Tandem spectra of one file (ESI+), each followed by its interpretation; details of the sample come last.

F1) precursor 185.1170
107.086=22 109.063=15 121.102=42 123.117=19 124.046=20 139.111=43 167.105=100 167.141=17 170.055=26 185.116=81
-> Likely formula C10H16O3 ([M+H]+, ion C10H17O3+). Observed at 2.4 min.

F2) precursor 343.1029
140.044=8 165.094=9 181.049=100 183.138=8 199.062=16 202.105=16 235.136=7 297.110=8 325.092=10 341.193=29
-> Likely formula C15H18O9 ([M+H]+, ion C15H19O9+). A better scan would help confirm this. Observed at 2.4 min.
Peak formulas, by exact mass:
  325.092 C15H17O8+ (loss of H2O)
  181.049 C9H9O4+

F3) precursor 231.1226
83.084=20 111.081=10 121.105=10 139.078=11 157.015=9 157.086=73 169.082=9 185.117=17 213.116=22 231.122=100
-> The ion is C11H19O5+. Observed at 2.4 min.

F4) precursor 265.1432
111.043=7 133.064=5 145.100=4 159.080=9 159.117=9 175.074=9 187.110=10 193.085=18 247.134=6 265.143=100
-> The ion is C15H21O4+. A better scan would help confirm this. Observed at 2.3 min.
Peak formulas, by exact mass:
  265.143 precursor
  193.085 C11H13O3+ (loss of C4H8O)
  175.074 C11H11O2+ (loss of C4H10O2)
  159.117 C12H15+
  159.080 C11H11O+
  145.100 C11H13+
  133.064 C9H9O+
  111.043 C6H7O2+
Possible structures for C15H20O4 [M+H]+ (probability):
  Michelenolide, C=C1C(=O)OC2C1CCC1(C)OC1CCC1(C)OC21: 0.13
  not listed: 0.87

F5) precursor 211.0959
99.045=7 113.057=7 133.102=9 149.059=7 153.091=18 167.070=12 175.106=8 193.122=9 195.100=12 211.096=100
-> Ion formula probably C11H15O4+. A better scan would help confirm this. Observed at 2.4 min.

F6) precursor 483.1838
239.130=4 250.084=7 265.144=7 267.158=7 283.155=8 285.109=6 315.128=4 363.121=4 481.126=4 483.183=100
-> The ion is C21H32NaO11+. This ion alone may not settle the call. Observed at 2.4 min.

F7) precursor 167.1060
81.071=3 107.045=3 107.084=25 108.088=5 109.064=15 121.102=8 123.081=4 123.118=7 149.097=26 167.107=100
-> The ion is C10H15O2+. A better scan would help confirm this. Observed at 2.4 min.

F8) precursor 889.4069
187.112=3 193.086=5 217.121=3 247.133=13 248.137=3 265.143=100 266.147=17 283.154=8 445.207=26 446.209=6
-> Ion formula probably C42H65O20+. Observed at 2.3 min.
Peak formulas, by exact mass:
  283.154 C15H23O5+
  265.143 C15H21O4+
  247.133 C15H19O3+
  193.086 C11H13O3+

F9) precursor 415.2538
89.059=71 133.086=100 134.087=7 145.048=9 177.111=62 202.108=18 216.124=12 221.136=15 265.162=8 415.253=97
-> [M+H]+ of C18H38O10, probably Nonaethylene glycol, OCCOCCOCCOCCOCCOCCOCCOCCOCCO. A better scan would help confirm this. Observed at 2.4 min.
Peak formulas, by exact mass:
  415.253 precursor
  177.111 C8H17O4+
  145.048 C6H9O4+
  133.086 C6H13O3+
  89.059 C4H9O2+
Possible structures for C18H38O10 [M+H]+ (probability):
  Nonaethylene glycol, OCCOCCOCCOCCOCCOCCOCCOCCOCCO: 0.77
  OCCOCCOCCOCC(COCCO)COCCOCCOCCO: 0.03
  not listed: 0.20

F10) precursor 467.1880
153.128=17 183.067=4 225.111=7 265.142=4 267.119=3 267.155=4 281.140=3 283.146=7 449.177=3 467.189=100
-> Ion formula probably C21H32NaO10+. A better scan would help confirm this. Observed at 2.3 min.
Peak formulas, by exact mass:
  467.189 precursor
  449.177 C21H30NaO9+ (loss of H2O)
  267.155 C13H24NaO4+
  267.119 C12H20NaO5+
  225.111 C12H17O4+
  153.128 C10H17O+

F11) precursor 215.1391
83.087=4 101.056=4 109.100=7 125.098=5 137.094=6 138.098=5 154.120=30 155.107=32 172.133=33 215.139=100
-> Likely formula C10H18N2O3 ([M+H]+, ion C10H19N2O3+). Observed at 2.4 min.
Peak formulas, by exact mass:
  215.139 precursor
  172.133 C9H18NO2+ (loss of HNCO)
  155.107 C9H15O2+ (loss of CH4N2O)
  109.100 C8H13+

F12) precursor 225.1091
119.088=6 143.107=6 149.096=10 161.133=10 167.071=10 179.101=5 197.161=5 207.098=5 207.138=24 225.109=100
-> Ion formula probably C10H18NaO4+. A better scan would help confirm this. Observed at 2.3 min.

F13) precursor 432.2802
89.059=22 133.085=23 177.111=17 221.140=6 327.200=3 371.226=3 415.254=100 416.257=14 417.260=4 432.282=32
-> The ion is C18H42NO10+. Observed at 2.4 min.

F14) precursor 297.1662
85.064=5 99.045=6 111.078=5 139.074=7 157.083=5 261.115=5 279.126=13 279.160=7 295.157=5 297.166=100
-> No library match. No confident formula. Observed at 2.3 min.

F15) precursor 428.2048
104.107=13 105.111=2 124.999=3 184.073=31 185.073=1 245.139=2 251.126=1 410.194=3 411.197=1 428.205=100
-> Likely the lipid LPC 9:1;O2 (C17H34NO9P, [M+H]+). Observed at 2.4 min.
Peak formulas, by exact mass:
  428.205 precursor
  410.194 C17H33NO8P+ (loss of H2O)
  184.073 C5H15NO4P+
  124.999 C2H6O4P+
  104.107 C5H14NO+
